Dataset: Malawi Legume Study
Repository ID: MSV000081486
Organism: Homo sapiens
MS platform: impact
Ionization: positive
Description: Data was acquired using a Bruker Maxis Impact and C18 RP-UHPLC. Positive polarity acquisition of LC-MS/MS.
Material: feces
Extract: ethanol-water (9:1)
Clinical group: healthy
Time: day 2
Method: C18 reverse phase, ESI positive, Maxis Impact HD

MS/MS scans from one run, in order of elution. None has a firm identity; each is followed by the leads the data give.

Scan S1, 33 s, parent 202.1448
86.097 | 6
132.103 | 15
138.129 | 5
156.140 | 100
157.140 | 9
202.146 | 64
Precursor loses CH2O2 to 156.140. Candidate ion formulas, none certain: C10H20NO3+ (58% of fragment height). The first would be C10H19NO3 as [M+H]+. Under C10H20NO3+: peaks explained: 156.140 C9H18NO+, 138.129 C9H16N+, 132.103 C6H14NO2+, 86.097 C5H12N+. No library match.

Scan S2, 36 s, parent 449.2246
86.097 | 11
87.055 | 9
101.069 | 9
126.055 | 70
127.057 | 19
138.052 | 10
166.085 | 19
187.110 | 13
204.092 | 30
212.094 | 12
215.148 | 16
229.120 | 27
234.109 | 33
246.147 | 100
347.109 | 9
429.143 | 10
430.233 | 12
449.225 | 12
C18H33N4O9+; most likely C18H32N4O9 as [M+H]+. No structure assigned.
Candidates for C18H32N4O9 [M+H]+, with the chance of each: CC(=O)NC1C(NC(=O)CC(N)C(=O)NC(CC(C)C)C(=O)O)OC(CO)C(O)C1O (in silico), p=6%; CC(=O)NC1C(NC(=O)CC(NC(=O)C(N)CC(C)C)C(=O)O)OC(CO)C(O)C1O (in silico), p=6%; CCC(C)C(NC(=O)C(N)CC(=O)NC1OC(CO)C(O)C(O)C1NC(C)=O)C(=O)O (in silico), p=3%; other, p=85%
Annotated peaks: 449.225 C18H33N4O9+ (precursor); 347.109 C13H19N2O9+; 234.109 C8H16N3O5+; 126.055 C6H8NO2+; 87.055 C3H7N2O+; 86.097 C5H12N+

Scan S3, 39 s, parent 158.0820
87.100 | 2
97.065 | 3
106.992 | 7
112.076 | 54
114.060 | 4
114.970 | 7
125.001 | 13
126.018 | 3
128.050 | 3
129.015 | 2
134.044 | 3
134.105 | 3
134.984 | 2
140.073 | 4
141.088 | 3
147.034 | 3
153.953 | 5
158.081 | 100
C7H12NO3+; most likely C7H11NO3 as [M+H]+. No structure assigned.
Candidates for C7H11NO3 [M+H]+, with the chance of each: Furanomycin, CC1C=CC(C(N)C(=O)O)O1, p=10%; other, p=90%
Annotated peaks: 158.081 C7H12NO3+ (precursor); 112.076 C6H10NO+ (loss of CH2O2); 97.065 C6H9O+ (loss of CH3NO2)

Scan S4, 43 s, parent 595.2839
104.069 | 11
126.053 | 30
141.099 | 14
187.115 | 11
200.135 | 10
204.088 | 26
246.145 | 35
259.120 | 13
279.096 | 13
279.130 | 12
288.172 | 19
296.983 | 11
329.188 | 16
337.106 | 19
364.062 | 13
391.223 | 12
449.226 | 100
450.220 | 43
Precursor loses C6H10O4 to 449.226. Fragments with one fitting formula: 104.069 C4H10NO2+. No confident formula. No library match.

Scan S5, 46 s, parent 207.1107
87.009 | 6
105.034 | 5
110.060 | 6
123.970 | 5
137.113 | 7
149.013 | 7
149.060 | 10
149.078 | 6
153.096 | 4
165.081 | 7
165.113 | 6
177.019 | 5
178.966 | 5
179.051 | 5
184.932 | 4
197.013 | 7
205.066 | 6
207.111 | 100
Tentative composition C9H16N2NaO2+. This ion alone may not settle the call.

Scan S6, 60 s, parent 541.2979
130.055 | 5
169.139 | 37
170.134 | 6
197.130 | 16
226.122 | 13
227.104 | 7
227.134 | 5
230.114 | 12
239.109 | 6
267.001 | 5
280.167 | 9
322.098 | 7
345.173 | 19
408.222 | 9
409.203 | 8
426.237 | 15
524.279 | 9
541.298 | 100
No confident formula. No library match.

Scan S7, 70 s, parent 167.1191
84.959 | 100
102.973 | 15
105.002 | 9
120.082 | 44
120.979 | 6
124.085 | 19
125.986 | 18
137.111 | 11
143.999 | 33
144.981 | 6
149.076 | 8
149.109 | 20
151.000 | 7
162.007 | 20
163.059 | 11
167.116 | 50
Precursor loses H2O to 149.109. Fragments with one fitting formula: 120.082 C8H10N+. Possible markers: 120.082 (phenylalanine immonium). No confident formula. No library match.

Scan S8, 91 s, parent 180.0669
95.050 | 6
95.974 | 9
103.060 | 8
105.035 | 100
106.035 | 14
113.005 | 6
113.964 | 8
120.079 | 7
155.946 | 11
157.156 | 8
Tentative composition C9H10NO3+. A better scan would help confirm this. Some main peaks are unassigned, so the spectrum may be mixed.

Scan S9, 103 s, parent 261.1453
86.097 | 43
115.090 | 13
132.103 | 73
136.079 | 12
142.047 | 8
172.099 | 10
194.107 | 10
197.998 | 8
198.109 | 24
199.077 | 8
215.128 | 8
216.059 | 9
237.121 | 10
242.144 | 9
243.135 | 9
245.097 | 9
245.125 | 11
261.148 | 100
Precursor loses H2O to 243.135, C5H7NO3 to 132.103. Fragments with one fitting formula: 132.103 C6H14NO2+, 86.097 C5H12N+. Possible markers: 86.097 (leucine or isoleucine immonium). No confident formula. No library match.

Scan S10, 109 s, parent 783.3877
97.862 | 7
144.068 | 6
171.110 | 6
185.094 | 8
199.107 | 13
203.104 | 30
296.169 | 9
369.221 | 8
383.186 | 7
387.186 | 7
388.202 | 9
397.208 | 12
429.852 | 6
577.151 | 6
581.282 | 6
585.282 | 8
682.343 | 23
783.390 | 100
Tentative composition C34H55N8O13+.
Candidates for C34H54N8O13 [M+H]+, with the chance of each: CC(O)C(N)C(=O)N1CCCC1C(=O)N1CCCC1C(=O)NC(C(=O)N1CCCC1C(=O)NC(CO)C(=O)N1CCCC1C(=O)NC(CO)C(=O)O)C(C)O, p=40%; other, p=60%
Annotated peaks: 783.390 C34H55N8O13+ (precursor); 682.343 C30H48N7O11+; 199.107 C9H15N2O3+

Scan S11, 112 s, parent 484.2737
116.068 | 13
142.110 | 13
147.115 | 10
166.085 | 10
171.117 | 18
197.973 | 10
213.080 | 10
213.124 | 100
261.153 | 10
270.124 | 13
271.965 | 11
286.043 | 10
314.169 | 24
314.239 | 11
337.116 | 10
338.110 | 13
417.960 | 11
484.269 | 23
C22H38N5O7+; most likely C22H37N5O7 as [M+H]+. No structure assigned. A better scan would help confirm this.
Annotated peaks: 286.043 C8H8N5O7+; 213.124 C10H17N2O3+; 171.117 C13H15+

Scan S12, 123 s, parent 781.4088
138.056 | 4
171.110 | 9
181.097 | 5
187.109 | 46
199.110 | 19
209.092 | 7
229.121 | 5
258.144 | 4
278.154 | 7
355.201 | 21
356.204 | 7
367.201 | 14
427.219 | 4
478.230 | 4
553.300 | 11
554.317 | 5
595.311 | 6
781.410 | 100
Tentative composition C35H57N8O12+.
Annotated peaks: 781.410 C35H57N8O12+ (precursor); 278.154 C19H20NO+; 209.092 C10H13N2O3+; 187.109 C8H15N2O3+; 181.097 C9H13N2O2+; 138.056 C7H8NO2+

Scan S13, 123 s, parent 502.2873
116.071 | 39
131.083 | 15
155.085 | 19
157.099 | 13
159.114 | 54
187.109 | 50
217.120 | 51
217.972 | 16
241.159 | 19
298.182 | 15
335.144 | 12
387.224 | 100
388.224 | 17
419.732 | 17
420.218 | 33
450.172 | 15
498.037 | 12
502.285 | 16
C22H40N5O8+; most likely C22H39N5O8 as [M+H]+. No structure assigned. Likely class: Carboxylic acids and derivatives. A better scan would help confirm this.
Candidates for C22H39N5O8 [M+H]+, with the chance of each: CC(C)C(NC(=O)C(N)CO)C(=O)NC(C(=O)NC(C(=O)N1CCCC1C(=O)O)C(C)O)C(C)C, p=27%; other, p=73%
Annotated peaks: 502.285 C22H40N5O8+ (precursor); 388.224 C21H30N3O4+; 387.224 C17H31N4O6+; 335.144 C13H23N2O8+; 298.182 C19H24NO2+; 241.159 C17H21O+; 217.120 C9H17N2O4+; 159.114 C7H15N2O2+; 155.085 C12H11+; 131.083 C5H11N2O2+; 116.071 C5H10NO2+

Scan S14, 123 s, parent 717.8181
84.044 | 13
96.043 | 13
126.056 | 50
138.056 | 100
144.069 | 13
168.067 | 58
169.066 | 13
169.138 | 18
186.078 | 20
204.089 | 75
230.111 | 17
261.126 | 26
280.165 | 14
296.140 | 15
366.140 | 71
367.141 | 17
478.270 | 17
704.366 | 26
Fragments with one fitting formula: 138.056 C7H8NO2+, 126.056 C6H8NO2+. No confident formula. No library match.

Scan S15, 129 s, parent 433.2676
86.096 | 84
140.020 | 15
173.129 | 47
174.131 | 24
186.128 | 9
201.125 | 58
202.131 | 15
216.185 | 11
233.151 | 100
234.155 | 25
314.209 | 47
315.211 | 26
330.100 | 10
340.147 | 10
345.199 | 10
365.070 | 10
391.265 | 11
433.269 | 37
C19H37N4O7+; most likely C19H36N4O7 as [M+H]+. No structure assigned. A better scan would help confirm this.
Annotated peaks: 433.269 C19H37N4O7+ (precursor); 233.151 C10H21N2O4+; 186.128 C13H16N+; 173.129 C8H17N2O2+; 140.020 C2H6NO6+; 86.096 C5H12N+

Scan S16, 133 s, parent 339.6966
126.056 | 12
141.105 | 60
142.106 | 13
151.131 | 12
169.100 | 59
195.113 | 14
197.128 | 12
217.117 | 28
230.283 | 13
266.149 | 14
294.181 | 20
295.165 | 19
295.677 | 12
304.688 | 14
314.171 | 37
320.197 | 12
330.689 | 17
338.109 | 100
Fragments with one fitting formula: 126.056 C6H8NO2+. No confident formula. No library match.

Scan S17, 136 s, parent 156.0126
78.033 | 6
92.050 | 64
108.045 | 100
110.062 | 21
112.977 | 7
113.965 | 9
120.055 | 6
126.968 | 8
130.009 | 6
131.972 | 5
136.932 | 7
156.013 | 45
[M+H-H2O]+ of C6H7NO3S, probably Sulfanilic acid, Nc1ccc(S(=O)(=O)O)cc1.
Candidates for C6H7NO3S [M+H-H2O]+, with the chance of each: Sulfanilic acid, Nc1ccc(S(=O)(=O)O)cc1, p=84%; other, p=16%
Annotated peaks: 156.013 C6H6NO2S+ (precursor); 113.965 C3NO2S+ (loss of C3H6); 108.045 C6H6NO+ (loss of OS); 92.050 C6H6N+ (*c1ccc(N)cc1); 78.033 C5H4N+ (loss of CH2O2S)

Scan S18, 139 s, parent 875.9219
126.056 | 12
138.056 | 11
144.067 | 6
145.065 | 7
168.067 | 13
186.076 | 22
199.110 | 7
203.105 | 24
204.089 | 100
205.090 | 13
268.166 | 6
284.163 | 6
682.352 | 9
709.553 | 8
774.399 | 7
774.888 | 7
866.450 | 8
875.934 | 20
Fragments with one fitting formula: 138.056 C7H8NO2+, 126.056 C6H8NO2+. No confident formula. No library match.

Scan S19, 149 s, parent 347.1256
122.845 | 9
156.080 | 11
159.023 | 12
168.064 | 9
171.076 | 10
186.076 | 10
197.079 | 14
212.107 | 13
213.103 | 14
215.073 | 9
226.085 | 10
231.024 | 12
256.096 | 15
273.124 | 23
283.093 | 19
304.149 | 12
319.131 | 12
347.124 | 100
Tentative composition C20H20NaO4+. This ion alone may not settle the call.

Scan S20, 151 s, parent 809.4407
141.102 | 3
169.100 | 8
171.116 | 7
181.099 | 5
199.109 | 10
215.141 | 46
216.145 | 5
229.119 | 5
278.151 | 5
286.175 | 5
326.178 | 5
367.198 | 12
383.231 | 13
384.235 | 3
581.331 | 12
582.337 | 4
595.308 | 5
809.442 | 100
Tentative composition C37H61N8O12+.
Annotated peaks: 809.442 C37H61N8O12+ (precursor); 326.178 C9H24N7O6+; 278.151 C14H20N3O3+; 215.141 C10H19N2O3+; 199.109 C9H15N2O3+; 171.116 C13H15+; 141.102 C7H13N2O+

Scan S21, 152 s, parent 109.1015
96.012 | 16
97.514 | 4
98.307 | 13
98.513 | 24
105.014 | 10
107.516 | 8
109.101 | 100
Tentative composition C8H13+. A better scan would help confirm this.

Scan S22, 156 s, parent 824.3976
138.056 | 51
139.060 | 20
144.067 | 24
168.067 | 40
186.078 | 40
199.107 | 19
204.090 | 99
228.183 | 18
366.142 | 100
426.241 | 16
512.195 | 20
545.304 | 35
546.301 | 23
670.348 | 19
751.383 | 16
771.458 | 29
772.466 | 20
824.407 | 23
Fragments with one fitting formula: 138.056 C7H8NO2+. No confident formula. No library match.

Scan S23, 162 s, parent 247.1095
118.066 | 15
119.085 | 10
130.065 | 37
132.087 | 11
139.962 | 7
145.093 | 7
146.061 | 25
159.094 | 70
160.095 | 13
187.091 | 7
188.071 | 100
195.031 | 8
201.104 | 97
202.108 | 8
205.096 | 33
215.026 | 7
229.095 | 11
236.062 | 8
[M+H]+ of C13H14N2O3, probably N-Acetyltryptophan, CC(=O)NC(Cc1c[nH]c2ccccc12)C(=O)O.
Candidates for C13H14N2O3 [M+H]+, with the chance of each: N-Acetyltryptophan, CC(=O)NC(Cc1c[nH]c2ccccc12)C(=O)O, p=85%; other, p=15%
Annotated peaks: 205.096 C11H13N2O2+ (loss of C2H2O); 201.104 C12H13N2O+ (loss of CH2O2); 188.071 C11H10NO2+ (*C(Cc1c[nH]c2ccccc12)C(=O)O); 146.061 C9H8NO+; 130.065 C9H8N+ indolylmethyl (quinolinium); 119.085 C9H11+; 118.066 C8H8N+ (*c1c[nH]c2ccccc12)

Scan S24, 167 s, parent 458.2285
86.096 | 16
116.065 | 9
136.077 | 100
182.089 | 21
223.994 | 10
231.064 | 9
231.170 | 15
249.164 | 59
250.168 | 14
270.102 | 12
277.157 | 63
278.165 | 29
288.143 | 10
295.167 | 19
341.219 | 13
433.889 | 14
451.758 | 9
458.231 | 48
Tentatively Tyr-Leu-Tyr, CC(C)CC(NC(=O)C(N)Cc1ccc(O)cc1)C(=O)NC(Cc1ccc(O)cc1)C(=O)O or a related isomer (C24H31N3O6, [M+H]+).
Candidates for C24H31N3O6 [M+H]+, with the chance of each: Tyr-Leu-Tyr, CC(C)CC(NC(=O)C(N)Cc1ccc(O)cc1)C(=O)NC(Cc1ccc(O)cc1)C(=O)O, p=18%; Tyr-Ile-Tyr, CCC(C)C(NC(=O)C(N)Cc1ccc(O)cc1)C(=O)NC(Cc1ccc(O)cc1)C(=O)O, p=18%; Tyr-Tyr-Leu, CC(C)CC(NC(=O)C(Cc1ccc(O)cc1)NC(=O)C(N)Cc1ccc(O)cc1)C(=O)O, p=9%; Leu-Tyr-Tyr, CC(C)CC(N)C(=O)NC(Cc1ccc(O)cc1)C(=O)NC(Cc1ccc(O)cc1)C(=O)O, p=8%; Ile-Tyr-Tyr, CCC(C)C(N)C(=O)NC(Cc1ccc(O)cc1)C(=O)NC(Cc1ccc(O)cc1)C(=O)O, p=3%; other, p=44%
Annotated peaks: 458.231 C24H32N3O6+ (precursor); 295.167 C15H23N2O4+; 288.143 C13H22NO6+; 278.165 C18H20N3+; 249.164 C19H21+; 231.170 C11H23N2O3+; 231.064 C13H11O4+; 136.077 C8H10NO+; 86.096 C5H12N+

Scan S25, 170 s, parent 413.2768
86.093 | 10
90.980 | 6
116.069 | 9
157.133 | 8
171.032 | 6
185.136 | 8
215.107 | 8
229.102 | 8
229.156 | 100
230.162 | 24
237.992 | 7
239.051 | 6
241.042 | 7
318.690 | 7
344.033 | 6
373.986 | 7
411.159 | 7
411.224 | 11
Tentative composition C20H37N4O5+.
Annotated peaks: 229.156 C11H21N2O3+; 215.107 C14H15O2+; 157.133 C8H17N2O+
